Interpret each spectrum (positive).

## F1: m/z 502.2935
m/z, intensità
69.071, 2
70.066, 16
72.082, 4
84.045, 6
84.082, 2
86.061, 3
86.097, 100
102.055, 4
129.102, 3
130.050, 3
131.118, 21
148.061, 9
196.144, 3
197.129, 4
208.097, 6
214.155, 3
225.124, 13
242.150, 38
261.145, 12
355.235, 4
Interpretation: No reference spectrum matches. No confident formula. Fragments with one fitting formula: 148.061 C5H10NO4+, 131.118 C6H15N2O+, 86.097 C5H12N+, 84.045 C4H6NO+. It comes off at 205 s.

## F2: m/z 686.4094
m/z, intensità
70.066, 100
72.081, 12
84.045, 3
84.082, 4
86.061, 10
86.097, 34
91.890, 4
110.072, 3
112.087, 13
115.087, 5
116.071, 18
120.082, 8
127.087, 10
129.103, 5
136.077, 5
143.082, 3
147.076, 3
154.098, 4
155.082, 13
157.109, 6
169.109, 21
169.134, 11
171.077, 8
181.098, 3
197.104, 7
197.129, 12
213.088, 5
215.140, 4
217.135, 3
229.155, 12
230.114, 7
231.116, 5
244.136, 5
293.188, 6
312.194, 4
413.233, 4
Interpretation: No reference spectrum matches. No confident formula. Fragments with one fitting formula: 155.082 C7H11N2O2+, 116.071 C5H10NO2+, 112.087 C5H10N3+, 86.097 C5H12N+, 72.081 C4H10N+. It comes off at 282 s.

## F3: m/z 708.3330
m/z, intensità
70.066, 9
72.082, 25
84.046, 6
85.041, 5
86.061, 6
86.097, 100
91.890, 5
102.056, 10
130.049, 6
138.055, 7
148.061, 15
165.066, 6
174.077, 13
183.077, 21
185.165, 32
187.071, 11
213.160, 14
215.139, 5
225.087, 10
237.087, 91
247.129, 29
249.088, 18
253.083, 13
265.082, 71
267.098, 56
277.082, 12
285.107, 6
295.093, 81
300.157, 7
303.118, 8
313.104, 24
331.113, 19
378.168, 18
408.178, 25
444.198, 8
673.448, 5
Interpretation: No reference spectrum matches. Tentative formulas, best first: C38H50N3O8S+ (score 0.08, explains 95%). Fragments with one fitting formula: 174.077 C7H12NO4+, 148.061 C5H10NO4+, 138.055 C7H8NO2+, 102.056 C4H8NO2+, 86.097 C5H12N+. It comes off at 110 s.

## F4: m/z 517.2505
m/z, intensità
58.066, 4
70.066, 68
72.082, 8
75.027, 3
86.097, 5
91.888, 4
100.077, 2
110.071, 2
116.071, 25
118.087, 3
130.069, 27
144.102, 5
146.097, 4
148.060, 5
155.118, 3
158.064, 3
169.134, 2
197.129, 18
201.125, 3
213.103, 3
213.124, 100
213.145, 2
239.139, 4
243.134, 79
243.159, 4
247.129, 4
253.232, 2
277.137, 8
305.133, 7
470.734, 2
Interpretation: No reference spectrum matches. No confident formula. Fragments with one fitting formula: 144.102 C7H14NO2+, 116.071 C5H10NO2+, 86.097 C5H12N+, 72.082 C4H10N+. It comes off at 372 s.

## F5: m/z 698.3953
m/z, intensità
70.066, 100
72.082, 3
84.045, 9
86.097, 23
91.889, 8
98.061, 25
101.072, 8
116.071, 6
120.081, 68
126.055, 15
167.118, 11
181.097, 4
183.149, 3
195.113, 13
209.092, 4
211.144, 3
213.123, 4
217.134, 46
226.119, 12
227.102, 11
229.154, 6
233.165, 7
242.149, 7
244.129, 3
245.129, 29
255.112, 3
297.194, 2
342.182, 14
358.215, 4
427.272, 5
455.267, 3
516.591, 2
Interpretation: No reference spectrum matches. No confident formula. Fragments with one fitting formula: 167.118 C9H15N2O+, 126.055 C6H8NO2+, 120.081 C8H10N+, 98.061 C5H8NO+, 86.097 C5H12N+. It comes off at 360 s.

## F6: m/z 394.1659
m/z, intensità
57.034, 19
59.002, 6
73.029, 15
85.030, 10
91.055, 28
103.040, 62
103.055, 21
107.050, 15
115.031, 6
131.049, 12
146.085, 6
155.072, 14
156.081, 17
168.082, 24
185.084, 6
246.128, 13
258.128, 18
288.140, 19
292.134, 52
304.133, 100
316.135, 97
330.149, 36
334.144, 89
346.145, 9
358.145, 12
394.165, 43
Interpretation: Fragment formulas: 334.144 C21H20NO3+, 316.135 C21H18NO2+, 304.133 C20H18NO2+, 103.040 C4H7O3+. C23H24NO5+; most likely C23H23NO5 as [M+H]+. No structure assigned. It comes off at 508 s.

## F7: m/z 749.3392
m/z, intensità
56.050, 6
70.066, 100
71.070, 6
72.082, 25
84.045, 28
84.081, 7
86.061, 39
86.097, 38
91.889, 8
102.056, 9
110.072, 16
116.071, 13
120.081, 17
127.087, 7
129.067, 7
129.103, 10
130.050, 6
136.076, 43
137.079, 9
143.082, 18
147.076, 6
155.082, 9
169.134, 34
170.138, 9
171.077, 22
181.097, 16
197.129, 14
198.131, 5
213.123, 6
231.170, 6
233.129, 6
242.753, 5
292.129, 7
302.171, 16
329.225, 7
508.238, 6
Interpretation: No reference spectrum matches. No confident formula. Fragments with one fitting formula: 169.134 C9H17N2O+, 136.076 C8H10NO+, 86.097 C5H12N+, 86.061 C4H8NO+, 70.066 C4H8N+. It comes off at 282 s.

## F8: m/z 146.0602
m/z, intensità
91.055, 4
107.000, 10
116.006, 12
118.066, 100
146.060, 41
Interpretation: Ion formula C9H8NO+; adduct and structure open. A better scan would help confirm this. It comes off at 98 s.

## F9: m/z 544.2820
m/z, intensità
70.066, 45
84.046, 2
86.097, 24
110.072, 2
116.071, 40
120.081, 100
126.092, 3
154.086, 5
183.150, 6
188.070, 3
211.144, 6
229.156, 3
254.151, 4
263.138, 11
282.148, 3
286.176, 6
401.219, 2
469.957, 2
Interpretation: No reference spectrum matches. No confident formula. Fragments with one fitting formula: 120.081 C8H10N+, 116.071 C5H10NO2+, 86.097 C5H12N+. It comes off at 389 s.

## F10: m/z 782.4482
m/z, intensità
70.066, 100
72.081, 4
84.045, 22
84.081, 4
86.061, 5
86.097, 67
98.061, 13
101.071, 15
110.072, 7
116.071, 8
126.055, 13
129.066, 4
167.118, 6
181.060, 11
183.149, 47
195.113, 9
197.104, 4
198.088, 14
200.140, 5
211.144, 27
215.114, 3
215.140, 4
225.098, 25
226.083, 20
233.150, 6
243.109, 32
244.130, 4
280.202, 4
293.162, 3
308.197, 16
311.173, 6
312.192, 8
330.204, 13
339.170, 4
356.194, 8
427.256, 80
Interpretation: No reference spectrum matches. No confident formula. Fragments with one fitting formula: 126.055 C6H8NO2+, 101.071 C4H9N2O+, 98.061 C5H8NO+, 86.097 C5H12N+, 84.045 C4H6NO+. It comes off at 263 s.

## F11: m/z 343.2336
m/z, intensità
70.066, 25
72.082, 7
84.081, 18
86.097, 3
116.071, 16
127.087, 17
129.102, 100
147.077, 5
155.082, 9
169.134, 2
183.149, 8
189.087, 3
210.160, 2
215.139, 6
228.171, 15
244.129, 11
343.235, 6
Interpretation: Peaks explained: 129.102 C6H13N2O+, 84.081 C5H10N+, 70.066 C4H8N+. [M+H]+ of C16H30N4O4; a weak lead is Lys-Val-Pro, CC(C)C(NC(=O)C(N)CCCCN)C(=O)N1CCCC1C(=O)O or something close to it. It comes off at 43 s.
Chance of each structure for C16H30N4O4 [M+H]+: Lys-Val-Pro, CC(C)C(NC(=O)C(N)CCCCN)C(=O)N1CCCC1C(=O)O: 0.70; other: 0.30

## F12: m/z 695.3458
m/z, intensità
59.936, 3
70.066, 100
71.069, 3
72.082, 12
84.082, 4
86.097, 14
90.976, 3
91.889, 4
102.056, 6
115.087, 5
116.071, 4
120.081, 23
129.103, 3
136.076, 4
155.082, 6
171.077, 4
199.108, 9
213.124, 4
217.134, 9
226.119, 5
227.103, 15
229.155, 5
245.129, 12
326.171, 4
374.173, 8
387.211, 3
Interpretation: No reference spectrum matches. No confident formula. Fragments with one fitting formula: 155.082 C7H11N2O2+, 120.081 C8H10N+, 86.097 C5H12N+. It comes off at 343 s.

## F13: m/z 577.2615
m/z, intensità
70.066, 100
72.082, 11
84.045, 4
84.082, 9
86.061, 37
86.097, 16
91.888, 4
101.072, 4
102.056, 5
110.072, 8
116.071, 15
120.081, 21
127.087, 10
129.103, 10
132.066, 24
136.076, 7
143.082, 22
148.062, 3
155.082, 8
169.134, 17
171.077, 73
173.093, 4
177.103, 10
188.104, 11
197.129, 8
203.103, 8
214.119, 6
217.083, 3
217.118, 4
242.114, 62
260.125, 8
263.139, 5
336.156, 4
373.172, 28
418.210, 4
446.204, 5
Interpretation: C26H37N6O9+; most likely C26H36N6O9 as [M+H]+. No structure assigned. A better scan would help confirm this. It comes off at 190 s.

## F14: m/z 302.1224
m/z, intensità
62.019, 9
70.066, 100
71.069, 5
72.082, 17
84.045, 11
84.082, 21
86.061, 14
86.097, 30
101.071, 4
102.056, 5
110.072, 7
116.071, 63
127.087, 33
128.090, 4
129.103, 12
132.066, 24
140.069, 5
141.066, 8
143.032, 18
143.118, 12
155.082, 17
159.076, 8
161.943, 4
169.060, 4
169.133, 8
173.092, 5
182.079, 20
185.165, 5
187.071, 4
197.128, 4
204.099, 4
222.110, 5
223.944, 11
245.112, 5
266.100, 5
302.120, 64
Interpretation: Main product ions: 116.071 C5H10NO2+, 70.066 C4H8N+. [M+Na]+ of C11H21NO7; a weak lead is CC(C)C(NC(C=O)C(O)C(O)C(O)CO)C(=O)O or something close to it. It comes off at 49 s.
Chance of each structure for C11H21NO7 [M+Na]+: CC(C)C(NC(C=O)C(O)C(O)C(O)CO)C(=O)O: 0.30; CC(C)C(NC1OC(CO)C(O)C(O)C1O)C(=O)O: 0.04; other: 0.66

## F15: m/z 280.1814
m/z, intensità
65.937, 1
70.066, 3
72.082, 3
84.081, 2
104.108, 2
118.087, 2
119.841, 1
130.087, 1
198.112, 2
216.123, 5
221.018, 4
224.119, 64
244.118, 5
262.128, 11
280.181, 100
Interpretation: Fragments: 224.119 C14H14N3+, 72.082 C4H10N+, 70.066 C4H8N+. Best ion formula, uncertain: C18H22N3+. It comes off at 666 s.

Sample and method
Organism: Bacteroides vulgatus
Mass spectrometer: Q Exactive
Treatment: chemical mixture added
Extract: methanol-water 4:1
Strain: ATCC 8482
Method: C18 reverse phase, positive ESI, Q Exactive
Time: 24 h
Dataset: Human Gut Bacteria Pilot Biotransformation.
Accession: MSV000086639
